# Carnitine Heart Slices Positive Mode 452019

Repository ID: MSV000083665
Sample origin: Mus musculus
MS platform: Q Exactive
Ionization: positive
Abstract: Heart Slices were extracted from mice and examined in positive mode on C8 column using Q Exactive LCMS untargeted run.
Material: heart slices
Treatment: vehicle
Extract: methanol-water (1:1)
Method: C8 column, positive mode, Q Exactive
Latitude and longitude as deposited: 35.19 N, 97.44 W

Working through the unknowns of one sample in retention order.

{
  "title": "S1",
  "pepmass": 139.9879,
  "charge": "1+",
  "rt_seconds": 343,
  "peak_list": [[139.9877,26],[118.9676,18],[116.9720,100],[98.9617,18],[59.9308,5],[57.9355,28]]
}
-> Likely inorganic or metal-containing ion. Confidence 0.80.

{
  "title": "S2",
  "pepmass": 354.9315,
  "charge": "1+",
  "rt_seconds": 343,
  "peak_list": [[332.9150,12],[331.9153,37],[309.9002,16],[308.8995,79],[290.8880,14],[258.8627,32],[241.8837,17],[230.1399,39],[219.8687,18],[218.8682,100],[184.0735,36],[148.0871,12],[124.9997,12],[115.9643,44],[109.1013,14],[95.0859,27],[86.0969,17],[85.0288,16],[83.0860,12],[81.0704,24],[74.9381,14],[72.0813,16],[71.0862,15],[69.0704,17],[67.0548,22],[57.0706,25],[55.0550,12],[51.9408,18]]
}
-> Likely inorganic or metal-containing ion. Confidence 0.80.

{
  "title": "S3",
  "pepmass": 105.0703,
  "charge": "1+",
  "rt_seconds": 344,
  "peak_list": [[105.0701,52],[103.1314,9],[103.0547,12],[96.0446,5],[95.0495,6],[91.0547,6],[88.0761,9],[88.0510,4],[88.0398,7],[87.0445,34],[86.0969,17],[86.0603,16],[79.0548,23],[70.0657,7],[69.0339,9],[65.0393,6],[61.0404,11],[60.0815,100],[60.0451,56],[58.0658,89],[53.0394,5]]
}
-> Fragments with one fitting formula: 103.0547 C8H7+, 91.0547 C7H7+, 79.0548 C6H7+, 65.0393 C5H5+, 53.0394 C4H5+. Formula: undetermined. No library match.

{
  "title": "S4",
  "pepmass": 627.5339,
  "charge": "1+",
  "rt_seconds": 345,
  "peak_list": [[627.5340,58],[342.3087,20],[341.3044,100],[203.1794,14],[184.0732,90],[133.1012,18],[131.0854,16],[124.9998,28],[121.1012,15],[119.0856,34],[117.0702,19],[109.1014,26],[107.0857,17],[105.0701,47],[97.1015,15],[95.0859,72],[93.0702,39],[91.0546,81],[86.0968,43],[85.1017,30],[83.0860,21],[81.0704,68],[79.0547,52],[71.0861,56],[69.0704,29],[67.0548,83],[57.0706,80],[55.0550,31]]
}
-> Fragments with one fitting formula: 133.1012 C10H13+, 131.0854 C10H11+, 121.1012 C9H13+, 119.0856 C9H11+, 117.0702 C9H9+, 109.1014 C8H13+, 107.0857 C8H11+, 105.0701 C8H9+, 97.1015 C7H13+, 95.0859 C7H11+, 93.0702 C7H9+, 91.0546 C7H7+, 86.0968 C5H12N+, 85.1017 C6H13+, 83.0860 C6H11+, 81.0704 C6H9+, 79.0547 C6H7+, 71.0861 C5H11+, 69.0704 C5H9+, 67.0548 C5H7+, 57.0706 C4H9+, 55.0550 C4H7+. Formula: undetermined. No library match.

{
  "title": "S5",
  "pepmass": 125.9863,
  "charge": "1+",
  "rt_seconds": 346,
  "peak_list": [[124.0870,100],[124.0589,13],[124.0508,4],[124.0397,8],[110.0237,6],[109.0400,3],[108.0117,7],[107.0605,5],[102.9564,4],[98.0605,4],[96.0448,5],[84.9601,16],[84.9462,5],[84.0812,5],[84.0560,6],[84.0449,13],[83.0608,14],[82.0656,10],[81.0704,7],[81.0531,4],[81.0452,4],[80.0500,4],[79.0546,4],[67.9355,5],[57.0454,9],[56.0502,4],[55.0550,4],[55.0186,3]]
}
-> Formula: undetermined. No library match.

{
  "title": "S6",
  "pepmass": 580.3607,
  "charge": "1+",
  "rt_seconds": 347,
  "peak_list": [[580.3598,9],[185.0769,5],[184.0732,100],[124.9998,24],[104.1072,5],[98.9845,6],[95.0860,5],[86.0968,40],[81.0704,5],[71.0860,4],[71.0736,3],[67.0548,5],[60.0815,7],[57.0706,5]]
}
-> Ion C28H55NO9P+, likely [M+H]+ of C28H54NO9P; structure open. Confidence 0.80.
Assigned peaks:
580.3598 = precursor
184.0732 = C5H15NO4P+
124.9998 = C2H6O4P+
104.1072 = C5H14NO+
98.9845 = H4O4P+
95.0860 = C7H11+
86.0968 = C5H12N+
81.0704 = C6H9+
71.0860 = C5H11+
67.0548 = C5H7+
60.0815 = C3H10N+
57.0706 = C4H9+

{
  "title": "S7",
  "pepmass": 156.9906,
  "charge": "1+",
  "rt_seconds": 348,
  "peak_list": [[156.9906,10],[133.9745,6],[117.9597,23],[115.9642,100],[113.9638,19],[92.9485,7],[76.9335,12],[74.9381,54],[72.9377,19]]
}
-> Likely inorganic or metal-containing ion. Confidence 0.80.

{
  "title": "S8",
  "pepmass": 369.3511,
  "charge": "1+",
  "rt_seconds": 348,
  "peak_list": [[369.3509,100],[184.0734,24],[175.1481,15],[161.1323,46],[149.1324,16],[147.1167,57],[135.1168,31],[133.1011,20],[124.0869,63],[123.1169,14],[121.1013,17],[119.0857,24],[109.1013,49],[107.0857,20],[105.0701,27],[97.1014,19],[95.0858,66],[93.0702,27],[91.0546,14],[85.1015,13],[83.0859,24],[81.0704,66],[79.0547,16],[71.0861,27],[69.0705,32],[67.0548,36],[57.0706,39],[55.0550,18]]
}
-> Fragments with one fitting formula: 161.1323 C12H17+, 149.1324 C11H17+, 147.1167 C11H15+, 135.1168 C10H15+, 133.1011 C10H13+, 124.0869 C6H10N3+, 123.1169 C9H15+, 121.1013 C9H13+, 119.0857 C9H11+, 109.1013 C8H13+, 107.0857 C8H11+, 105.0701 C8H9+, 97.1014 C7H13+, 95.0858 C7H11+, 93.0702 C7H9+, 91.0546 C7H7+, 85.1015 C6H13+, 83.0859 C6H11+, 81.0704 C6H9+, 79.0547 C6H7+, 71.0861 C5H11+, 69.0705 C5H9+, 67.0548 C5H7+, 57.0706 C4H9+, 55.0550 C4H7+. Formula: undetermined. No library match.
